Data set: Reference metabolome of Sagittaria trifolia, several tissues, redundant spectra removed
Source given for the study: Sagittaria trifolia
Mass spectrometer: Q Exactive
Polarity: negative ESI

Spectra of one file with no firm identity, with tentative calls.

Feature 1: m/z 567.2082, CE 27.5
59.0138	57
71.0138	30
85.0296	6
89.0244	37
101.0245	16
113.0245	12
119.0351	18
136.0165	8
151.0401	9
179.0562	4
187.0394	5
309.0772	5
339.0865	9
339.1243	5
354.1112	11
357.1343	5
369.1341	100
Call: Small ions: 119.0351 C4H7O4-, 113.0245 C5H5O3-, 101.0245 C4H5O3-, 89.0244 C3H5O3-, 85.0296 C4H5O2-, 71.0138 C3H3O2-, 59.0138 C2H3O2-.

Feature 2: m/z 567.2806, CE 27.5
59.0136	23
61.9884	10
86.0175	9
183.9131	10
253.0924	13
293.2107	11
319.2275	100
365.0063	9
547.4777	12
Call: Best ion formula, uncertain: C29H43O11-. (p = 0.74).
Annotated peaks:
  m/z 319.2275 C20H31O3-
  m/z 253.0924 C9H17O8-
  m/z 59.0136 C2H3O2-

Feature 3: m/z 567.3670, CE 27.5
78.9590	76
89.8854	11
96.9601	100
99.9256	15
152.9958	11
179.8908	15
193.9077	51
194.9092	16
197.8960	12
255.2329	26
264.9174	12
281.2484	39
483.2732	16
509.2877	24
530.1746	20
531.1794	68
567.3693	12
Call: Best ion formula, uncertain: C28H56O9P-. Some main peaks are unassigned, so the spectrum may be mixed.

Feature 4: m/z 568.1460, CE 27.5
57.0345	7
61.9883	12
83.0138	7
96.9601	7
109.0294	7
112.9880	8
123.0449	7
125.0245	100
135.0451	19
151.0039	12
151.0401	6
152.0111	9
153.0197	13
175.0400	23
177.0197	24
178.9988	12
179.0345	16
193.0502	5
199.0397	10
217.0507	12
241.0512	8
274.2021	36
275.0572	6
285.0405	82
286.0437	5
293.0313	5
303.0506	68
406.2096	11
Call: Best ion formula, uncertain: C28H26NO12-. (p = 0.83).
Annotated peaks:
  m/z 303.0506 C15H11O7-
  m/z 293.0313 C13H9O8-
  m/z 285.0405 C15H9O6-
  m/z 275.0572 C14H11O6-
  m/z 241.0512 C14H9O4-
  m/z 217.0507 C12H9O4-
  m/z 199.0397 C12H7O3-
  m/z 193.0502 C10H9O4-
  m/z 179.0345 C9H7O4-
  m/z 177.0197 C9H5O4-
  m/z 175.0400 C10H7O3-
  m/z 153.0197 C7H5O4-
  m/z 151.0401 C8H7O3-
  m/z 135.0451 C8H7O2-
  m/z 125.0245 C6H5O3-
  m/z 123.0449 C7H7O2-
  m/z 112.9880 C4HO4-
  m/z 109.0294 C6H5O2-
  m/z 83.0138 C4H3O2-
  m/z 57.0345 C3H5O-

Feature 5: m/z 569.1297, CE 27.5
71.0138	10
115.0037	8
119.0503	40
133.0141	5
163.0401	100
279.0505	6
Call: Best ion formula, uncertain: C28H25O13-. (p = 0.78).
Annotated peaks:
  m/z 279.0505 C13H11O7-
  m/z 163.0401 C9H7O3-
  m/z 133.0141 C4H5O5-
  m/z 119.0503 C8H7O-
  m/z 115.0037 C4H3O4-
  m/z 71.0138 C3H3O2-

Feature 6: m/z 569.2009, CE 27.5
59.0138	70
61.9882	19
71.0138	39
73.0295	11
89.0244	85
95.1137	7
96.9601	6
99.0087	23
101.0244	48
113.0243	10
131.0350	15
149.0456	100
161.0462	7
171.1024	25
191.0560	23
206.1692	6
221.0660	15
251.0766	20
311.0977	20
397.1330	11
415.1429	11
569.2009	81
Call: Best ion formula, uncertain: C24H38ClO13-. (p = 0.51).
Annotated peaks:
  m/z 569.2009 C24H38ClO13- precursor
  m/z 221.0660 C8H13O7-
  m/z 191.0560 C7H11O6-
  m/z 171.1024 C9H15O3-
  m/z 161.0462 C6H9O5-
  m/z 149.0456 C5H9O5-
  m/z 131.0350 C5H7O4-
  m/z 113.0243 C5H5O3-
  m/z 101.0244 C4H5O3-
  m/z 99.0087 C4H3O3-
  m/z 89.0244 C3H5O3-
  m/z 73.0295 C3H5O2-
  m/z 71.0138 C3H3O2-
  m/z 59.0138 C2H3O2-

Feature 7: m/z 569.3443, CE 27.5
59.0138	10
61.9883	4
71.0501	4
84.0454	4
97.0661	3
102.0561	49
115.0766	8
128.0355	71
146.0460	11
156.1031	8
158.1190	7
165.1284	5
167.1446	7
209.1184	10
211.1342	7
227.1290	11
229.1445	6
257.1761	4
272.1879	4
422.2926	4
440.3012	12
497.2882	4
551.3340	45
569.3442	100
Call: Ion C29H49N2O9-, likely [M-H]- of C29H50N2O9; structure open. (p = 0.78).
Annotated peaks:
  m/z 569.3442 C29H49N2O9- precursor
  m/z 551.3340 C29H47N2O8- (H2O lost)
  m/z 497.2882 C25H41N2O8- (C4H8O lost)
  m/z 440.3012 C24H42NO6-
  m/z 422.2926 C24H40NO5-
  m/z 272.1879 C14H26NO4-
  m/z 257.1761 C14H25O4-
  m/z 229.1445 C12H21O4-
  m/z 227.1290 C12H19O4-
  m/z 211.1342 C12H19O3-
  m/z 209.1184 C12H17O3-
  m/z 167.1446 C11H19O-
  m/z 165.1284 C11H17O-
  m/z 158.1190 C8H16NO2-
  m/z 156.1031 C8H14NO2-
  m/z 146.0460 C5H8NO4-
  m/z 128.0355 C5H6NO3-
  m/z 115.0766 C6H11O2-
  m/z 102.0561 C4H8NO2-
  m/z 97.0661 C6H9O-
  m/z 84.0454 C4H6NO-
  m/z 71.0501 C4H7O-
  m/z 59.0138 C2H3O2-

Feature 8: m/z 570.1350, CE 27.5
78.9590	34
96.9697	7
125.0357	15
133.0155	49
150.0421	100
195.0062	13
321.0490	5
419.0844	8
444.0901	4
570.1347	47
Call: [M-H]- of C20H26N7O11P; a weak lead is Cc1cn(C2CC(OP(=O)(O)OCC3OC(n4cnc5c(=O)[nH]c(N)nc54)CC3O)C(CO)O2)c(=O)[nH]c1=O or something close to it. (p = 0.50).
Possible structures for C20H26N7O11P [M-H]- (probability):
  Cc1cn(C2CC(OP(=O)(O)OCC3OC(n4cnc5c(=O)[nH]c(N)nc54)CC3O)C(CO)O2)c(=O)[nH]c1=O, p=0.40
  Cc1cn(C2CC(CO)C(OP(=O)(O)OCC3OC(n4cnc5c(=O)[nH]c(N)nc54)CC3O)O2)c(=O)[nH]c1=O, p=0.10
  Cc1cn(C2CC(O)C(COP(=O)(O)OC3CC(n4cnc5c(=O)[nH]c(N)nc54)OC3CO)O2)c(=O)[nH]c1=O, p=0.05
  not listed, p=0.45
Annotated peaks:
  m/z 570.1347 C20H25N7O11P- precursor
  m/z 444.0901 C10H19N7O11P-
  m/z 195.0062 C5H8O6P-
  m/z 150.0421 C5H4N5O-
  m/z 125.0357 C5H5N2O2-
  m/z 96.9697 H2O4P-
  m/z 78.9590 O3P-

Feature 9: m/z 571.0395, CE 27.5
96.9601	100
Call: Ranked ion formulas (unconfirmed): C22H19O16S- (score 0.89, explains 100%). If right, neutral C22H20O16S, [M-H]-.

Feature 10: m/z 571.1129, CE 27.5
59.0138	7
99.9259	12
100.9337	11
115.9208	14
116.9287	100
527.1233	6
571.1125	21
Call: Likely inorganic or metal-containing ion. (p = 0.80)

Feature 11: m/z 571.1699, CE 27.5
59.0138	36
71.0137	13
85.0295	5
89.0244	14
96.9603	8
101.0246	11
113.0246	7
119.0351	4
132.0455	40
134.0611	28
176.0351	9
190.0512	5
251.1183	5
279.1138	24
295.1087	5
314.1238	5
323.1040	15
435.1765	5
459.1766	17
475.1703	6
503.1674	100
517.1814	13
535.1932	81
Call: Best ion formula, uncertain: C27H29ClFN6O3S-. (p = 0.77).
Annotated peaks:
  m/z 535.1932 C27H28FN6O3S- (HCl lost)
  m/z 503.1674 C26H24FN6O2S- (CH5ClO lost)
  m/z 459.1766 C25H24FN6S-
  m/z 314.1238 C15H21FNO3S-
  m/z 251.1183 C8H19N4O3S-
  m/z 134.0611 C8H8NO-
  m/z 132.0455 C8H6NO-
  m/z 113.0246 C5H5O3-
  m/z 101.0246 C4H5O3-
  m/z 89.0244 C3H5O3-
  m/z 85.0295 C4H5O2-
  m/z 71.0137 C3H3O2-
  m/z 59.0138 C2H3O2-

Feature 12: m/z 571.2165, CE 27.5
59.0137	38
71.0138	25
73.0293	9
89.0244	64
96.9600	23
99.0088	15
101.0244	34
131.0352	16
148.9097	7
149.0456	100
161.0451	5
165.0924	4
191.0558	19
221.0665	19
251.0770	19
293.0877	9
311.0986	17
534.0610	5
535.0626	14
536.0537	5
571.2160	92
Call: Small ions: 149.0456 C5H9O5-, 131.0352 C5H7O4-, 101.0244 C4H5O3-, 99.0088 C4H3O3-, 89.0244 C3H5O3-, 73.0293 C3H5O2-, 71.0138 C3H3O2-, 59.0137 C2H3O2-.

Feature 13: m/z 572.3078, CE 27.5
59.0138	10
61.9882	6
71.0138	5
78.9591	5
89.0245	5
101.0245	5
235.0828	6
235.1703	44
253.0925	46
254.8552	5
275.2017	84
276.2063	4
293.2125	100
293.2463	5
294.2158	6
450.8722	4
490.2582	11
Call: Small ions: 101.0245 C4H5O3-, 59.0138 C2H3O2-.

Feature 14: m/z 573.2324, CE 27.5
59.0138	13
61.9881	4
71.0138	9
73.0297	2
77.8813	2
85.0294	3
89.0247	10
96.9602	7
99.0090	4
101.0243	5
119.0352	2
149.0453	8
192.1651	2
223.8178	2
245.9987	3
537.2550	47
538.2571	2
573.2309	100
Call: Ion C24H42ClO13-, likely [M+Cl]- of C24H42O13; structure open. (p = 0.88).
Annotated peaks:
  m/z 573.2309 C24H42ClO13- precursor
  m/z 537.2550 C24H41O13- (HCl lost)
  m/z 149.0453 C5H9O5-
  m/z 119.0352 C4H7O4-
  m/z 101.0243 C4H5O3-
  m/z 99.0090 C4H3O3-
  m/z 89.0247 C3H5O3-
  m/z 85.0294 C4H5O2-
  m/z 73.0297 C3H5O2-
  m/z 71.0138 C3H3O2-
  m/z 59.0138 C2H3O2-

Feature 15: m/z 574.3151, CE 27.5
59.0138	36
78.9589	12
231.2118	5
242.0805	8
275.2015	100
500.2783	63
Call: Ion C28H49NO9P-, likely [M+CH3COO]- of C26H46NO7P; structure open. (p = 0.88).
Annotated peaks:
  m/z 500.2783 C25H43NO7P- (C3H6O2 lost)
  m/z 275.2015 C18H27O2-
  m/z 242.0805 C7H17NO6P-
  m/z 231.2118 C17H27-
  m/z 78.9589 O3P-
  m/z 59.0138 C2H3O2-

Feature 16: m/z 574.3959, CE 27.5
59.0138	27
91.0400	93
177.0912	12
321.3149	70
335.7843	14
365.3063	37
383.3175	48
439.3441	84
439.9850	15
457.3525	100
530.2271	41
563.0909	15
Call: Small ions: 91.0400 C3H7O3-, 59.0138 C2H3O2-.

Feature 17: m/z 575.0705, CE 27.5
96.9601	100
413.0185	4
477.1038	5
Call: Likely inorganic or metal-containing ion. (p = 0.80)

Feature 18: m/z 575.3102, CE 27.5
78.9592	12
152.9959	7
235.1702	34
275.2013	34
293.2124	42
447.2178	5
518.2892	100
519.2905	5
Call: Ranked ion formulas (unconfirmed): C27H48N2O9P- (score 0.09, explains 84%).

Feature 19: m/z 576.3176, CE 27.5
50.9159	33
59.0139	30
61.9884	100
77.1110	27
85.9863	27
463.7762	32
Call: Best ion formula, uncertain: C31H46NO9-. (p = 0.61).
Annotated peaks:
  m/z 59.0139 C2H3O2-
